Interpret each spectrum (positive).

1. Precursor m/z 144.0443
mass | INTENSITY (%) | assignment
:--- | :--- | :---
51.023 | 8 | C4H3+ (loss of C5H3NO)
52.020 | 7 | 
58.064 | 6 | 
63.023 | 20 | C5H3+ (loss of C4H3NO)
65.036 | 10 | 
74.013 | 4 | 
75.023 | 7 | 
77.037 | 23 | C6H5+ (loss of C3HNO)
78.044 | 13 | 
81.042 | 3 | 
88.018 | 4 | 
88.990 | 4 | 
89.038 | 100 | C7H5+ (loss of C2HNO)
90.041 | 13 | 
91.052 | 10 | 
99.085 | 8 | 
104.048 | 6 | 
115.051 | 2 | 
115.065 | 3 | 
116.051 | 12 | 
117.056 | 4 | 
121.008 | 3 | 
128.053 | 4 | 
131.061 | 33 | 
132.075 | 3 | 
141.061 | 3 | 
144.041 | 6 | 
Annotation?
Ion formula C9H6NO+; adduct and structure open. This scan alone may not settle the call. RT = 1.7 min

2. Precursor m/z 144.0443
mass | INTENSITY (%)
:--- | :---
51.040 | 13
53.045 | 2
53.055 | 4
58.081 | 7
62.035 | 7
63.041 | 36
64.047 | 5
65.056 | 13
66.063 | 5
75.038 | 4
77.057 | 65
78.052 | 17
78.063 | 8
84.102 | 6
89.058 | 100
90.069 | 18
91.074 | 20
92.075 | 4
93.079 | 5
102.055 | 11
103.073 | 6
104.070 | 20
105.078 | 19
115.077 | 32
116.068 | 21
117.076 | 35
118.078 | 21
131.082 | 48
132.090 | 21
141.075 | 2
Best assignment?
Best ion formula, uncertain: C9H6NO+. This scan alone may not settle the call. Much of the strong signal is not assigned to this ion. RT = 1.5 min

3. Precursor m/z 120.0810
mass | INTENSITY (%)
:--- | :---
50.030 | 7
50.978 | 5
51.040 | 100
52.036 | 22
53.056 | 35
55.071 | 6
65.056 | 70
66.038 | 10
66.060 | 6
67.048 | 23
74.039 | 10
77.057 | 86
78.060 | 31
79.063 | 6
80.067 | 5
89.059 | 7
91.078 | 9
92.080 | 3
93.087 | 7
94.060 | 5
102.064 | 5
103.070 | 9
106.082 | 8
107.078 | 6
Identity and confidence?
Ion formula C8H10N+; adduct and structure open. This scan alone may not settle the call. Much of the strong signal is not assigned to this ion. RT = 1.5 min

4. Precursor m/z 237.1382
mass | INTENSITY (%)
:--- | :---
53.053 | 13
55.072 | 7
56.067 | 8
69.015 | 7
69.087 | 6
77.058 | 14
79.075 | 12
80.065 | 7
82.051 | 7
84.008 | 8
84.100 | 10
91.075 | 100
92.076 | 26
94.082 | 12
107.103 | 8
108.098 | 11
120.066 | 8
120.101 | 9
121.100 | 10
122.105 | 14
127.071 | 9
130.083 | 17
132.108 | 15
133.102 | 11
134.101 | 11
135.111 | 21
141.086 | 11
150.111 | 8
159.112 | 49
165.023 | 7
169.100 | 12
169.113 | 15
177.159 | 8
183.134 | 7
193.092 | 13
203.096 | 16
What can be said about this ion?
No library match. No confident formula. Fragments with one fitting formula: 135.111 C5H15N2O2+, 120.101 C5H14NO2+. RT = 1.5 min

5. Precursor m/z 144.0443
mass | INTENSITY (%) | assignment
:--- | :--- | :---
57.071 | 7 | 
63.021 | 2 | 
77.037 | 7 | C6H5+ (loss of C3HNO)
87.044 | 2 | 
89.037 | 31 | C7H5+ (loss of C2HNO)
90.041 | 4 | 
91.053 | 3 | 
101.040 | 5 | 
115.053 | 4 | 
116.048 | 98 | C8H6N+ (loss of CO)
117.049 | 11 | 
117.065 | 3 | 
118.040 | 3 | 
119.086 | 4 | 
128.046 | 3 | 
130.059 | 6 | 
144.043 | 100 | C9H6NO+ (precursor)
Annotation?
Ion formula C9H6NO+; adduct and structure open. This scan alone may not settle the call. RT = 1.6 min

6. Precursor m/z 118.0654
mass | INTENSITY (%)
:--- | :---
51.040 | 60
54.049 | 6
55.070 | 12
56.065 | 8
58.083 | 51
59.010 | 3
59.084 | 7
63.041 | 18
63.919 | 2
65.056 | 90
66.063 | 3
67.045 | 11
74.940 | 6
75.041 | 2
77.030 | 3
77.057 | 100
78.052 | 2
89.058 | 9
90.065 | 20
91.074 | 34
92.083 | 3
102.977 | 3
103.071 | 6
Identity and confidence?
Ion formula C8H8N+; adduct and structure open. This scan alone may not settle the call. Much of the strong signal is not assigned to this ion. RT = 1.5 min

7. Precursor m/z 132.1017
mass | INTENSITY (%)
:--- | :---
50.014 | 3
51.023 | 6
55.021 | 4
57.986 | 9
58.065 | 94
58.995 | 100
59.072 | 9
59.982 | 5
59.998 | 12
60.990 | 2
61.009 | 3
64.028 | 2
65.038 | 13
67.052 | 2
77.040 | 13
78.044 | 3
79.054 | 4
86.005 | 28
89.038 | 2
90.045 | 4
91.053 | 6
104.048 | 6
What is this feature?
Likely formula C6H13NO2 ([M+H]+, ion C6H14NO2+). Much of the strong signal is not assigned to this ion. RT = 1.6 min

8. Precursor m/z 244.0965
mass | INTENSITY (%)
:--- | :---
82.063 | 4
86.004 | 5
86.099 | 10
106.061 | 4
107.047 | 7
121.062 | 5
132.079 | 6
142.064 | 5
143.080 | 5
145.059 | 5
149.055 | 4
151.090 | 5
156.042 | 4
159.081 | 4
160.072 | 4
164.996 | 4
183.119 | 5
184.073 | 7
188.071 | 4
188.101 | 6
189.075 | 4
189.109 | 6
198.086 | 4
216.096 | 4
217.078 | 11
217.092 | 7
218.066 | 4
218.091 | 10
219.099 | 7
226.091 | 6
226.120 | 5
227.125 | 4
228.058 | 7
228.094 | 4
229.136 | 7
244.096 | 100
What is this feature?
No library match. No confident formula. RT = 1.5 min

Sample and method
Organism: Antarctic bacteria
Mass spectrometer: Agilent QTOF
Study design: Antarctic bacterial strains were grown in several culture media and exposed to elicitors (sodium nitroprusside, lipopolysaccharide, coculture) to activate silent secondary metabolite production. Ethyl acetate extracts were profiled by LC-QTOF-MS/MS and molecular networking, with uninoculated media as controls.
Treatment: sodium nitroprusside (SNP)
Title: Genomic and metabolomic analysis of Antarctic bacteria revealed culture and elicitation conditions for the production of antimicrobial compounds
Tags: Metabolome, Antarctic, Bacteria
